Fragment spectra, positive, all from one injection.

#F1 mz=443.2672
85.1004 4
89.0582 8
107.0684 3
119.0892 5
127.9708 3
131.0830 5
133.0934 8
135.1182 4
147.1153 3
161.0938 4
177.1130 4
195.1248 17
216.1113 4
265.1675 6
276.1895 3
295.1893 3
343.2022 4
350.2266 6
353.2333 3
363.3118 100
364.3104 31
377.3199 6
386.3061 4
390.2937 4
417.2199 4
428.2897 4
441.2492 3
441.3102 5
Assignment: Ion formula probably C20H43O8S+. This scan alone may not settle the call. Estimated probability 0.71. Retention 5.9 min.
Possible structures for C20H42O8S [M+H]+ (probability): CCCCCCCCCCCCOCCOCCOCCOCCOS(=O)(=O)O, p=0.24; CCCCCCCCCCOCCOCCOCCOCCCCOS(=O)(=O)O, p=0.04; something else, p=0.72
Assigned peaks: 363.3118 C20H43O5+ loss of SO3; 119.0892 C6H15S+

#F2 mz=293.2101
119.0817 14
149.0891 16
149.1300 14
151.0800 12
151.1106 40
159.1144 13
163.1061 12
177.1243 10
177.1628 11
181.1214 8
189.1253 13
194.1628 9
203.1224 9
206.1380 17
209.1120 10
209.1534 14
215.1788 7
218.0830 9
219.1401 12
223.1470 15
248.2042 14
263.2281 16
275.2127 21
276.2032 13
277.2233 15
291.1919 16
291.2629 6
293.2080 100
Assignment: Likely formula C18H28O3 ([M+H]+, ion C18H29O3+). Retention 5.9 min.

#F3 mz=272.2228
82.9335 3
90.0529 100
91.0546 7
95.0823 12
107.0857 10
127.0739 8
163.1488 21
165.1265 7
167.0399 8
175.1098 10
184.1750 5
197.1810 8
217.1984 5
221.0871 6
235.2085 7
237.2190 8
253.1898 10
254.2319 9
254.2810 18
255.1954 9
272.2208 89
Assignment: Ion formula probably C15H30NO3+. Much of the strong signal is not assigned to this ion. Retention 5.8 min.

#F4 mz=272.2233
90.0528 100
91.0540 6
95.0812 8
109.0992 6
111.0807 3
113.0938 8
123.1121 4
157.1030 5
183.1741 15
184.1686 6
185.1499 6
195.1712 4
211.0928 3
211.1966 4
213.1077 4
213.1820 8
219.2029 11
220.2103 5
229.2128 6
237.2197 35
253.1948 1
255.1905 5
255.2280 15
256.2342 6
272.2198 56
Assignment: Ion formula probably C15H30NO3+. Much of the strong signal is not assigned to this ion. Retention 5.7 min.

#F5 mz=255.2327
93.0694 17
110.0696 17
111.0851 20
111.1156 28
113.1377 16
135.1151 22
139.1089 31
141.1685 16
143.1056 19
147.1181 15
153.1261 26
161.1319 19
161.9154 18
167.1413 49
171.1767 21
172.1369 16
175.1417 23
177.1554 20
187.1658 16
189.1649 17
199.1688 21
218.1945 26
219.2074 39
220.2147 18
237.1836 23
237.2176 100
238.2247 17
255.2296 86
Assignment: Ion formula probably C16H31O2+. Much of the strong signal is not assigned to this ion. Retention 5.7 min.

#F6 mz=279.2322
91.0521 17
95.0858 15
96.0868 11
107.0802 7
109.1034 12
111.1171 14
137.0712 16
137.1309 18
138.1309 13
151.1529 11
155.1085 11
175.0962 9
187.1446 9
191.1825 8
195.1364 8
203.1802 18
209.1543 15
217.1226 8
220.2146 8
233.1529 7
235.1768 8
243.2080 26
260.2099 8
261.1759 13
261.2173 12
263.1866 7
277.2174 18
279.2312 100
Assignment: Ion formula probably C18H31O2+. Retention 5.9 min.

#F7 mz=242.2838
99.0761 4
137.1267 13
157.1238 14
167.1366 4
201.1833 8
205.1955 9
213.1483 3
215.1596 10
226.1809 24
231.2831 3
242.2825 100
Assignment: Ion formula probably C16H36N+. Retention 5.7 min.

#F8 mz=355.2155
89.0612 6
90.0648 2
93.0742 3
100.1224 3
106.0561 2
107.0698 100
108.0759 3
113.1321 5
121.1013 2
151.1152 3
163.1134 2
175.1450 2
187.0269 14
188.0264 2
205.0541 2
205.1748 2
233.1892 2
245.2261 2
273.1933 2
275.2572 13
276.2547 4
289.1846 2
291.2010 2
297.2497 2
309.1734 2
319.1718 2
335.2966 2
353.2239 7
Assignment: [M+H]+ of C16H34O6S; probably 2-(2-dodecoxyethoxy)ethyl hydrogen sulfate, CCCCCCCCCCCCOCCOCCOS(=O)(=O)O or a near isomer. Estimated probability 0.73. Retention 5.9 min.
Possible structures for C16H34O6S [M+H]+ (probability): 2-(2-dodecoxyethoxy)ethyl hydrogen sulfate, CCCCCCCCCCCCOCCOCCOS(=O)(=O)O, p=0.73; something else, p=0.27
Assigned peaks: 275.2572 C16H35O3+ loss of SO3; 187.0269 C4H11O6S+; 113.1321 C8H17+; 107.0698 C4H11O3+

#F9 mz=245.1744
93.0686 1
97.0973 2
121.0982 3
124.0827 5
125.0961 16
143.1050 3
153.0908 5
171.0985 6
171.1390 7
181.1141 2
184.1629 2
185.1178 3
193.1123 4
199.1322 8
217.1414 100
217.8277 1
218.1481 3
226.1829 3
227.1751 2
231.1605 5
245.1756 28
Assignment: [M+H]+ of C13H24O4, probably Diethyl azelate, CCOC(=O)CCCCCCCC(=O)OCC. Likely class: Fatty Acyls. Estimated probability 0.80. Retention 5.7 min.
Possible structures for C13H24O4 [M+H]+ (probability): Diethyl azelate, CCOC(=O)CCCCCCCC(=O)OCC, p=0.80; something else, p=0.20
Assigned peaks: 245.1756 precursor; 231.1605 C12H23O4+ loss of CH2; 217.1414 C11H21O4+ loss of C2H4; 199.1322 C11H19O3+ loss of C2H6O; 171.1390 C10H19O2+ loss of C3H6O2; 125.0961 C8H13O+

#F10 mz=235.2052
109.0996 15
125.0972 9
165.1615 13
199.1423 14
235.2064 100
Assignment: Composition C16H27O+; not identified further. This scan alone may not settle the call. Retention 5.8 min.

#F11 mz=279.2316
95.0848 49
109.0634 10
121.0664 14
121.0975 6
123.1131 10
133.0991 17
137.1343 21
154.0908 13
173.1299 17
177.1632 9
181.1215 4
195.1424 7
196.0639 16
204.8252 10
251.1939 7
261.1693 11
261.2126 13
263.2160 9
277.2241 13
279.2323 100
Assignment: Ion formula probably C18H31O2+. Retention 5.9 min.

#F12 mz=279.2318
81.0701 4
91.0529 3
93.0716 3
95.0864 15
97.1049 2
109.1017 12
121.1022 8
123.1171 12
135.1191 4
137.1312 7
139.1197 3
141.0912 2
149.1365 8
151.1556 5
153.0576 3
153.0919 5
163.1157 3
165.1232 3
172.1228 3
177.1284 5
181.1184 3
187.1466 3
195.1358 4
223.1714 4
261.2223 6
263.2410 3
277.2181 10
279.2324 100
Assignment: Composition C18H31O2+; not identified further. Retention 5.9 min.

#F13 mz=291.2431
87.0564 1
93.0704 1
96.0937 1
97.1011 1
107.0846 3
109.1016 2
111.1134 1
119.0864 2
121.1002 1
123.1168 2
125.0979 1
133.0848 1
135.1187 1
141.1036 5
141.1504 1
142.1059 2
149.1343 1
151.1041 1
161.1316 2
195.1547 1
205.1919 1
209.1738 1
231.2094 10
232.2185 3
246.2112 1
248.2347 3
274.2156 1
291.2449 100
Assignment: Likely formula C18H30N2O ([M+H]+, ion C18H31N2O+). This scan alone may not settle the call. Estimated probability 0.75. Retention 5.7 min.
Assigned peaks: 291.2449 precursor; 274.2156 C18H28NO+ loss of NH3; 231.2094 C17H27+ loss of CH4N2O; 161.1316 C12H17+; 123.1168 C9H15+; 121.1002 C9H13+; 119.0864 C9H11+; 109.1016 C8H13+; 107.0846 C8H11+; 97.1011 C7H13+; 93.0704 C7H9+; 87.0564 C3H7N2O+

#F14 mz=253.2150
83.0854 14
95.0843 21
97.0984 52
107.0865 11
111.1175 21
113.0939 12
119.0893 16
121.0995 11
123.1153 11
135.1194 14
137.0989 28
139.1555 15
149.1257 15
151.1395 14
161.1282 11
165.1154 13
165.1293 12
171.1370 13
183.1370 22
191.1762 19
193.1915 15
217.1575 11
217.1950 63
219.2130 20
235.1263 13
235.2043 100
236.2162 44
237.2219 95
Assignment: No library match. Tentative formulas, best first: C16H29O2+, score 0.90. If C16H29O2+: main product ions: 235.2043 C16H27O+, 217.1950 C16H25+, 183.1370 C11H19O2+, 171.1370 C10H19O2+, 123.1153 C9H15+, 111.1175 C8H15+, 107.0865 C8H11+, 95.0843 C7H11+, 83.0854 C6H11+. Neutral losses: H2O to 235.2043, 2 H2O to 217.1950. Retention 5.8 min.

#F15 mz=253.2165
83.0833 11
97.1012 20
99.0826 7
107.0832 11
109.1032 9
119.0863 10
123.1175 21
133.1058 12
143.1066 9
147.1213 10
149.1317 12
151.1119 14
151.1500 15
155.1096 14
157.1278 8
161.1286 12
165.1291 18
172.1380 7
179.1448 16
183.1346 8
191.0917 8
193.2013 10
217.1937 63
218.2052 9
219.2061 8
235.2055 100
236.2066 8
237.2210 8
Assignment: Composition C16H29O2+; not identified further. This scan alone may not settle the call. Estimated probability 0.96. Retention 5.8 min.
Assigned peaks: 235.2055 C16H27O+ loss of H2O; 217.1937 C16H25+ loss of 2 H2O; 151.1119 C10H15O+; 149.1317 C11H17+; 143.1066 C8H15O2+; 123.1175 C9H15+; 119.0863 C9H11+; 97.1012 C7H13+

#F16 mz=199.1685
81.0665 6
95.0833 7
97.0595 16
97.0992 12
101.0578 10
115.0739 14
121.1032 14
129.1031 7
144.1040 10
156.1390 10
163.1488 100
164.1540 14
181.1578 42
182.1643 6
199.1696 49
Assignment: Tentatively gamma-Dodecalactone, CCCCCCCCC1CCC(=O)O1 or a related isomer (C12H22O2, [M+H]+). Estimated probability 0.67. Retention 5.8 min.
Possible structures for C12H22O2 [M+H]+ (probability): 5-Dodecanolide, CCCCCCCC1CCCC(=O)O1, p=0.27; 8-pentyloxocan-2-one, CCCCCC1CCCCCC(=O)O1, p=0.13; gamma-Dodecalactone, CCCCCCCCC1CCC(=O)O1, p=0.08; 6-hexyl-4-methyloxan-2-one, CCCCCCC1CC(C)CC(=O)O1, p=0.05; 4-nonyloxetan-2-one, CCCCCCCCCC1CC(=O)O1, p=0.03; something else, p=0.44
Assigned peaks: 199.1696 precursor; 181.1578 C12H21O+ loss of H2O; 163.1488 C12H19+ loss of 2 H2O; 115.0739 C6H11O2+ loss of C6H12

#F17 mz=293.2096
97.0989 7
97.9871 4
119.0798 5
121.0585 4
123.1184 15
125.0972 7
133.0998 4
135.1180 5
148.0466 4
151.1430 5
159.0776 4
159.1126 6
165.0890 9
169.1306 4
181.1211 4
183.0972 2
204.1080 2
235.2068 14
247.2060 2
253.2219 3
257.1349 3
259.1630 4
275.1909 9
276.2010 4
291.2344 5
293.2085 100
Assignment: Composition C18H29O3+; not identified further. This scan alone may not settle the call. Retention 5.8 min.

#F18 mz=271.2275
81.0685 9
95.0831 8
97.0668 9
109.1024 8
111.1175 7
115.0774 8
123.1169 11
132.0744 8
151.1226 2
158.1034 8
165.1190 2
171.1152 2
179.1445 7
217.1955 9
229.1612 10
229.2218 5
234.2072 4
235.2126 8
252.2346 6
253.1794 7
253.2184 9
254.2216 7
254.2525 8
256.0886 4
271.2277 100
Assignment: Composition C16H31O3+; not identified further. This scan alone may not settle the call. Retention 5.9 min.

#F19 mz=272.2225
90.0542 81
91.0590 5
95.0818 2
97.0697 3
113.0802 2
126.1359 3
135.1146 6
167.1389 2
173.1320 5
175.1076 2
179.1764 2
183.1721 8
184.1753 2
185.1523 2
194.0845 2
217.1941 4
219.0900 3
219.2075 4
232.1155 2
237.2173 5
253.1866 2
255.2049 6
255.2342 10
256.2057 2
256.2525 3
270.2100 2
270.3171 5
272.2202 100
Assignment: Tentatively N-Dodecanoyl-N-methylglycine, CCCCCCCCCCCC(=O)N(C)CC(=O)O or a related isomer (C15H29NO3, [M+H]+). This scan alone may not settle the call. Estimated probability 0.50. Retention 5.7 min.
Possible structures for C15H29NO3 [M+H]+ (probability): N-Dodecanoyl-N-methylglycine, CCCCCCCCCCCC(=O)N(C)CC(=O)O, p=0.47; something else, p=0.53
Assigned peaks: 272.2202 precursor; 173.1320 C13H17+ loss of C2H13NO3; 90.0542 C3H8NO2+

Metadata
Organism: Homo sapiens
Instrument: maXis
Preparation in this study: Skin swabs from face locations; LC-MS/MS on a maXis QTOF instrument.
Run details: time: day 14, 24 hours after use; material: facial skin swab; treatment: Colgate facial cleanser
Title: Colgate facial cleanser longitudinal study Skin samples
